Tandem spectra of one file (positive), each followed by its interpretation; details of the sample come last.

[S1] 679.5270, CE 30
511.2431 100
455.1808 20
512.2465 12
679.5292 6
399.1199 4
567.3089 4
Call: The ion is C42H72NaO5+. This ion alone may not settle the call. Much of the strong signal is not assigned to this ion. The spectrum may be mixed. Observed at 985 s.

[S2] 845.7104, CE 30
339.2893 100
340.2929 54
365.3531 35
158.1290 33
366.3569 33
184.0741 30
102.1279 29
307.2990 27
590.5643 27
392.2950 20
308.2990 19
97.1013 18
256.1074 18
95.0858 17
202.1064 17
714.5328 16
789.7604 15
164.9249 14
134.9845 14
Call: Tentatively the lipid PC O-40:2 (C48H94NO7P, [M+NH4]+). Confidence 0.67. The spectrum may be mixed. Observed at 985 s.
Annotated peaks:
  95.0858 C7H11+
  97.1013 C7H13+
  102.1279 C6H16N+
  134.9845 C3H4O4P+
  202.1064 C9H16NO4+
  307.2990 C21H39O+
  339.2893 C21H39O3+
  392.2950 C27H38NO+
  590.5643 C35H77NO3P+

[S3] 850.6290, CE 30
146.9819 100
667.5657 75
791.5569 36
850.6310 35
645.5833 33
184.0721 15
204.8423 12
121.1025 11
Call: Tentative composition C47H90NNaO8P+. Observed at 984 s.
Annotated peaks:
  146.9819 C2H5NaO4P+
  645.5833 C45H75NO+•
  667.5657 C44H75O4+
  791.5569 C44H81NaO8P+
  850.6310 precursor

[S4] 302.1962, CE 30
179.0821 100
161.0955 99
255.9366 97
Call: The ion is C15H28NO5+. This scan alone may not settle the call. Observed at 984 s.

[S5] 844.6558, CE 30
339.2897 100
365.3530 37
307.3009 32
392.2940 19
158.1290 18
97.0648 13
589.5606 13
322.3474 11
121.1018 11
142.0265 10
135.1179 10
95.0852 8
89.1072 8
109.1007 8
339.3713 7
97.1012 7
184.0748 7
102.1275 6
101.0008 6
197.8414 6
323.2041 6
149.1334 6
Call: Low-mass fragments fit 158.1290 C7H16N3O+, 109.1007 C8H13+, 102.1275 C6H16N+, 97.1012 C7H13+, 97.0648 C6H9O+, 95.0852 C7H11+, 89.1072 C4H13N2+. Observed at 986 s.

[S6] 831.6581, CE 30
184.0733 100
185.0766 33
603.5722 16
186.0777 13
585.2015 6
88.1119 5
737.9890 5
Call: Tentative composition C46H92N2O8P+. Confidence 0.57. The spectrum may be mixed. Observed at 985 s.
Annotated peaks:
  88.1119 C5H14N+
  184.0733 C5H15NO4P+

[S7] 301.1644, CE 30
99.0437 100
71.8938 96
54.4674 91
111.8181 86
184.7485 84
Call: Tentative composition C15H25O6+. This ion alone may not settle the call. Much of the strong signal is not assigned to this ion. Observed at 985 s.

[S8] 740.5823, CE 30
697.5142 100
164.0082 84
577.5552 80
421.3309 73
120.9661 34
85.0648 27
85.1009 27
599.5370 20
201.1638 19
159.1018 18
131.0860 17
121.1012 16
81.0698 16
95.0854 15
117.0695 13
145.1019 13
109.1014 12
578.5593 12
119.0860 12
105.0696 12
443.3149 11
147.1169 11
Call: Low-mass fragments fit 147.1169 C11H15+, 121.1012 C9H13+, 117.0695 C9H9+, 109.1014 C8H13+, 105.0696 C8H9+, 95.0854 C7H11+, 85.1009 C6H13+, 85.0648 C5H9O+, 81.0698 C6H9+. Observed at 986 s.

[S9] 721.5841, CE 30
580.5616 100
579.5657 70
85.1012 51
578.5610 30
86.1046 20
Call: The ion is C39H82N2O7P+. This ion alone may not settle the call. Observed at 986 s.

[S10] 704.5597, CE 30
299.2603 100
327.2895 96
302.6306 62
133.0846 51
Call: Tentative composition C39H79NO7P+. This scan alone may not settle the call. Confidence 0.70. Observed at 984 s.
Annotated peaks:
  299.2603 C21H33N+•
  327.2895 C20H39O3+

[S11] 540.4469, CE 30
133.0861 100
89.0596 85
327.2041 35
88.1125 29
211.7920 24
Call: Tentative composition C28H62NO8+. Confidence 0.72. Observed at 985 s.

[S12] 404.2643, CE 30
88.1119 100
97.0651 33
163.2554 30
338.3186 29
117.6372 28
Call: Tentative composition C20H38NO7+. This scan alone may not settle the call. Confidence 0.86. Observed at 986 s.
Annotated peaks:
  88.1119 C5H14N+
  97.0651 C6H9O+

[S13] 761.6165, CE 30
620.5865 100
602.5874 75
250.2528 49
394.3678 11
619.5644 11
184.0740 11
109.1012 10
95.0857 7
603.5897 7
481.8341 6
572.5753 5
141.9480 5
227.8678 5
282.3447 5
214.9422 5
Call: Tentatively the lipid PE-Cer 40:1;O3 (C42H85N2O7P, [M+H]+). Confidence 0.57. Observed at 984 s.
Annotated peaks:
  95.0857 C7H11+
  109.1012 C8H13+
  184.0740 C5H15NO4P+
  250.2528 C17H32N+
  394.3678 C25H48NO2+
  572.5753 C39H74NO+
  602.5874 C40H76NO2+
  619.5644 C40H75O4+

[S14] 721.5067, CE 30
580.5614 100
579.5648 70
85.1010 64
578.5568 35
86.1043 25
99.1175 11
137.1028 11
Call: Tentative composition C44H70N2O4P+. This ion alone may not settle the call. Much of the strong signal is not assigned to this ion. The spectrum may be mixed. Observed at 984 s.

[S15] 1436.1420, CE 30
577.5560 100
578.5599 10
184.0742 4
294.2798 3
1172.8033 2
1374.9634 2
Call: Tentative composition C80H161N2O14P2+. This ion alone may not settle the call. Much of the strong signal is not assigned to this ion. Observed at 985 s.

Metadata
Organism or sample type: Caenorhabditis elegans
Acquired on: Thermo Orbitrap ID-X Tribrid
Study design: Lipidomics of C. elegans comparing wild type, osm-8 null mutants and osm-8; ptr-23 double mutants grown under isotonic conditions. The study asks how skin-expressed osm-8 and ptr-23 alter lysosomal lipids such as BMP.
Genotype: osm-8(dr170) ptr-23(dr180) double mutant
Medium: NGM plates with OP50, 51 mM NaCl
Material: whole worms (day 1 adults)
Time: day 1 adult
Method: positive mode lipidomics, C18
Title: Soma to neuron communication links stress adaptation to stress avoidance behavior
